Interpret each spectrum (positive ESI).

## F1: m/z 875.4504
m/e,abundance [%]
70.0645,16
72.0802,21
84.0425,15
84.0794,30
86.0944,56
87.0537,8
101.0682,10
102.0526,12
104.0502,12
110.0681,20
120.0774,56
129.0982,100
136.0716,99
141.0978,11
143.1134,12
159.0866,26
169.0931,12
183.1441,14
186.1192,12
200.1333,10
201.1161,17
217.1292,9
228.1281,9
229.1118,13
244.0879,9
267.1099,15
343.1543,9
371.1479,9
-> Fragments with one fitting formula: 72.0802 C4H10N+, 70.0645 C4H8N+. Often a marker: 70.0645 (proline immonium); isomers are possible. RT 4.8 min.

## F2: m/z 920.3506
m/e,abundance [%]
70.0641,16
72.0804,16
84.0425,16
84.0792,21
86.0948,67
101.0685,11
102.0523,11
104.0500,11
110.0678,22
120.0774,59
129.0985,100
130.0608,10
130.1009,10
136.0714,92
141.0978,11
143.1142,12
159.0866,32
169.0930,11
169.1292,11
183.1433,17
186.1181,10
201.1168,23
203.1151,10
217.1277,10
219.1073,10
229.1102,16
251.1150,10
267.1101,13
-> Fragments with one fitting formula: 72.0804 C4H10N+, 70.0641 C4H8N+. Often a marker: 70.0641 (proline immonium); isomers are possible. RT 4.9 min.

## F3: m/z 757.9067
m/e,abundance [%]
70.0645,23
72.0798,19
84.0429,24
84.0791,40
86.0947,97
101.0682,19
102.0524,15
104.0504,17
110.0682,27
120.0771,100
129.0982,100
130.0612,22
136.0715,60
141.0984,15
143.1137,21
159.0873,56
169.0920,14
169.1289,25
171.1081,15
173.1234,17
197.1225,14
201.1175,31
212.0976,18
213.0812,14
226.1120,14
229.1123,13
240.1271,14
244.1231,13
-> Fragments with one fitting formula: 72.0798 C4H10N+, 70.0645 C4H8N+. Often a marker: 70.0645 (proline immonium); isomers are possible. RT 4.9 min.

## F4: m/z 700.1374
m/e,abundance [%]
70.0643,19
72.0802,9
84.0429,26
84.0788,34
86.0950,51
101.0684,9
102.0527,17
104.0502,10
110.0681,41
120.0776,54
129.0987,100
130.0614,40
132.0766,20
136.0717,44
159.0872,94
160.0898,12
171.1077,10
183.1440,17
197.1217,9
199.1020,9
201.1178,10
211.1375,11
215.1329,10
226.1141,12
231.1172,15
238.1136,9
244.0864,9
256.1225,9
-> Fragments with one fitting formula: 72.0802 C4H10N+, 70.0643 C4H8N+. Often a marker: 70.0643 (proline immonium); isomers are possible. RT 5.0 min.

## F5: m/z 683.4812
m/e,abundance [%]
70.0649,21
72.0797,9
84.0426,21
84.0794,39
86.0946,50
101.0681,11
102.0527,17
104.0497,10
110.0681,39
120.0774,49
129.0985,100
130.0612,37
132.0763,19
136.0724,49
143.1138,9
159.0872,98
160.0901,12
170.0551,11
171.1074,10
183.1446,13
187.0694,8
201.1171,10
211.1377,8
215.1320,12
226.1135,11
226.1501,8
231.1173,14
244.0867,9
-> Fragments with one fitting formula: 84.0794 C5H10N+, 72.0797 C4H10N+, 70.0649 C4H8N+. Often a marker: 84.0794 (lysine or pipecolate immonium), 70.0649 (proline immonium); isomers are possible. RT 5.0 min.

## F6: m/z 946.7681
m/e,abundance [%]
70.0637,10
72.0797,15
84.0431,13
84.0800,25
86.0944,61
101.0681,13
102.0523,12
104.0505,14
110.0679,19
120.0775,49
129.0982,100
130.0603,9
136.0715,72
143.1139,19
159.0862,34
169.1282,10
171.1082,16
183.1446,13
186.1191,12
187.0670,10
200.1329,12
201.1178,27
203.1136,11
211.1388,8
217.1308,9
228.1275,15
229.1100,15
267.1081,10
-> Fragments with one fitting formula: 84.0800 C5H10N+, 84.0431 C4H6NO+, 72.0797 C4H10N+. Often a marker: 84.0800 (lysine or pipecolate immonium); isomers are possible. RT 5.0 min.

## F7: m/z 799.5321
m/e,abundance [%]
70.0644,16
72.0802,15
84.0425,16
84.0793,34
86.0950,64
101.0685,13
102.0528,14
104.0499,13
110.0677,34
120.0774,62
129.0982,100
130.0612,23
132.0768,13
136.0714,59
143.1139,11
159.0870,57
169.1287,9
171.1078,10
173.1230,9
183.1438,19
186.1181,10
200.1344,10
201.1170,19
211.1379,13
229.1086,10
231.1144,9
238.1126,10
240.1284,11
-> Fragments with one fitting formula: 72.0802 C4H10N+, 70.0644 C4H8N+. Often a marker: 70.0644 (proline immonium); isomers are possible. RT 5.0 min.

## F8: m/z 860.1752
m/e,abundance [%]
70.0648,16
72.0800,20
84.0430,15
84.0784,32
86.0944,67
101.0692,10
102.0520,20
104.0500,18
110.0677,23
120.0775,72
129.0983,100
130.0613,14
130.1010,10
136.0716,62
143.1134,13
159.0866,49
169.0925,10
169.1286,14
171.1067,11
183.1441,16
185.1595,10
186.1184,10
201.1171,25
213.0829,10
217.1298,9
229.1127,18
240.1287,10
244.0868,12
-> Fragments with one fitting formula: 72.0800 C4H10N+, 70.0648 C4H8N+. Often a marker: 70.0648 (proline immonium); isomers are possible. RT 5.0 min.

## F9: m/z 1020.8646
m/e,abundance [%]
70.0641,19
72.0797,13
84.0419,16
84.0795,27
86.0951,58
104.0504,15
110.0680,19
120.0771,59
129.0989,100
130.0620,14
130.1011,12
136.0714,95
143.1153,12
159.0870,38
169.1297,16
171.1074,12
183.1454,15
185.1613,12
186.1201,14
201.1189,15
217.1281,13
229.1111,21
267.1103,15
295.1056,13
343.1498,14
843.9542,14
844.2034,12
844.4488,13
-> Fragments with one fitting formula: 86.0951 C5H12N+, 84.0795 C5H10N+, 72.0797 C4H10N+, 70.0641 C4H8N+. Often a marker: 86.0951 (leucine or isoleucine immonium), 84.0795 (lysine or pipecolate immonium), 70.0641 (proline immonium); isomers are possible. RT 5.0 min.

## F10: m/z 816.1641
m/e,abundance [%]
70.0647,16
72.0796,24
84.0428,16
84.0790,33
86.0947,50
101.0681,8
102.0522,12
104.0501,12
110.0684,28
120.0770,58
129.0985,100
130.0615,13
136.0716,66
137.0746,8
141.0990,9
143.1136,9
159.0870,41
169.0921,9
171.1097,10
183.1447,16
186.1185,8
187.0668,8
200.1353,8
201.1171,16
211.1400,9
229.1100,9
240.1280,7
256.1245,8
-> Fragments with one fitting formula: 72.0796 C4H10N+, 70.0647 C4H8N+. Often a marker: 70.0647 (proline immonium); isomers are possible. RT 5.1 min.

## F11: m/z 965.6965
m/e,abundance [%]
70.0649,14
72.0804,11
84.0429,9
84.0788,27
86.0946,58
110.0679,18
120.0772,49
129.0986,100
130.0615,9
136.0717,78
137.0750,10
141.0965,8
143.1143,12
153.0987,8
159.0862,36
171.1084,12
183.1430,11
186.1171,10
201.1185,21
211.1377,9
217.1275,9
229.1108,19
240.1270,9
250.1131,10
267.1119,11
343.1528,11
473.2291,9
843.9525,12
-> Fragments with one fitting formula: 72.0804 C4H10N+, 70.0649 C4H8N+. RT 5.1 min.

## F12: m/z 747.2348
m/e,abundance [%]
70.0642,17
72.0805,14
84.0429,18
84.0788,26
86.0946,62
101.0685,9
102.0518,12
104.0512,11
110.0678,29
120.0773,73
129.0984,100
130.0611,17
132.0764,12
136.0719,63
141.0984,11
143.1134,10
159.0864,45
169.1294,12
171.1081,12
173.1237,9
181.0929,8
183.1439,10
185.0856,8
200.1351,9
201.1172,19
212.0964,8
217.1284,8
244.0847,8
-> Fragments with one fitting formula: 72.0805 C4H10N+, 70.0642 C4H8N+. Often a marker: 70.0642 (proline immonium); isomers are possible. RT 5.1 min.

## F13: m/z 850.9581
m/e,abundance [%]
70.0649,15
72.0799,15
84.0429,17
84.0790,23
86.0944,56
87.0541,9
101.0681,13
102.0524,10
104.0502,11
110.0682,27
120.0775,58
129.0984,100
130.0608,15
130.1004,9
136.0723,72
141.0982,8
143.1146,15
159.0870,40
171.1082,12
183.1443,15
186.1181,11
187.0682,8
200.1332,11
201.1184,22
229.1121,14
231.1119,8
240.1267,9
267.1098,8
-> Fragments with one fitting formula: 87.0541 C3H7N2O+, 72.0799 C4H10N+, 70.0649 C4H8N+. Often a marker: 70.0649 (proline immonium); isomers are possible. RT 5.1 min.

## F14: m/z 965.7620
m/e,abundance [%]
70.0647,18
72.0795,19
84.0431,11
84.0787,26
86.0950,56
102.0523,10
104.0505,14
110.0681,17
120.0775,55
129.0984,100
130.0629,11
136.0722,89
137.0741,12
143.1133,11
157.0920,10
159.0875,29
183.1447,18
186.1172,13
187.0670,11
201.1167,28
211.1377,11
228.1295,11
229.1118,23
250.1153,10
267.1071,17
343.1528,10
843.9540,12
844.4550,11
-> Fragments with one fitting formula: 84.0431 C4H6NO+, 72.0795 C4H10N+, 70.0647 C4H8N+. Often a marker: 70.0647 (proline immonium); isomers are possible. RT 5.1 min.

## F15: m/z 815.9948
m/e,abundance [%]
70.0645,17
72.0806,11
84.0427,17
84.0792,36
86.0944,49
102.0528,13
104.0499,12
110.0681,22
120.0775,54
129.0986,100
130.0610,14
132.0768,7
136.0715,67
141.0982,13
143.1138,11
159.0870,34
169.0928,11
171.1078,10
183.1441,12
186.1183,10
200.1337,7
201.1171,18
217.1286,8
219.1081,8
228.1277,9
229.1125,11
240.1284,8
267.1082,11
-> Fragments with one fitting formula: 72.0806 C4H10N+, 70.0645 C4H8N+. Often a marker: 70.0645 (proline immonium); isomers are possible. RT 5.1 min.

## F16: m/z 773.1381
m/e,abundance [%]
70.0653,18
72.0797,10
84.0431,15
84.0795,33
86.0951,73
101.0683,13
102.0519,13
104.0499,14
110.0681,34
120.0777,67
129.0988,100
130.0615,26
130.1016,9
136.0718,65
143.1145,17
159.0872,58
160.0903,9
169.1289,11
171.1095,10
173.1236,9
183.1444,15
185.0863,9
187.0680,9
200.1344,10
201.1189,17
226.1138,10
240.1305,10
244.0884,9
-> Fragments with one fitting formula: 86.0951 C5H12N+, 84.0795 C5H10N+, 84.0431 C4H6NO+, 72.0797 C4H10N+, 70.0653 C4H8N+. Often a marker: 86.0951 (leucine or isoleucine immonium), 84.0795 (lysine or pipecolate immonium), 84.0431 (glutamate or glutamine fragment); isomers are possible. RT 5.1 min.

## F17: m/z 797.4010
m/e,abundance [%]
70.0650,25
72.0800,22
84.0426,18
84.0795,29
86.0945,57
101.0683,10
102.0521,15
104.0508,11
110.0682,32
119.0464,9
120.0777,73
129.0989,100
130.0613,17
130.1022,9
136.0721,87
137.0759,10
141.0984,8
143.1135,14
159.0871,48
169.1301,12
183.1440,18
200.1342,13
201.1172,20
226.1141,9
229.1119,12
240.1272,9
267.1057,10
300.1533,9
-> Fragments with one fitting formula: 84.0795 C5H10N+, 72.0800 C4H10N+, 70.0650 C4H8N+. Often a marker: 84.0795 (lysine or pipecolate immonium), 70.0650 (proline immonium); isomers are possible. RT 5.1 min.

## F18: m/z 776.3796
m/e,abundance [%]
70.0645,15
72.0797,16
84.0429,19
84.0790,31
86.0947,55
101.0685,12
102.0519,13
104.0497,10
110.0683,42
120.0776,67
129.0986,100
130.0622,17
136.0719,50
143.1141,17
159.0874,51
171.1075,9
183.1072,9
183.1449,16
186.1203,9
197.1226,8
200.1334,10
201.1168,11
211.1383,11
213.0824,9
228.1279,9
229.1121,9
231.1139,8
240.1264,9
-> Fragments with one fitting formula: 72.0797 C4H10N+, 70.0645 C4H8N+. Often a marker: 70.0645 (proline immonium); isomers are possible. RT 5.1 min.

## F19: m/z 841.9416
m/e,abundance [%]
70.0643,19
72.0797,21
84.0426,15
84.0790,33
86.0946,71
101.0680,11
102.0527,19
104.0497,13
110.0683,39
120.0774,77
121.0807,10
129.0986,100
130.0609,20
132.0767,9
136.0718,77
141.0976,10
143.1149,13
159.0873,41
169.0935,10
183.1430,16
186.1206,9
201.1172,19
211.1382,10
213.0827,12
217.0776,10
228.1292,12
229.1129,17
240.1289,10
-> Fragments with one fitting formula: 72.0797 C4H10N+, 70.0643 C4H8N+. Often a marker: 70.0643 (proline immonium); isomers are possible. RT 5.2 min.

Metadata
Species: Rattus sp.
Instrument: maXis
Preparation in this study: C18 reversed-phase UHPLC with Bruker maXis Impact, positive polarity LC-MS/MS.
Material: pelvic floor muscle
Extract: dilution 1X
Study: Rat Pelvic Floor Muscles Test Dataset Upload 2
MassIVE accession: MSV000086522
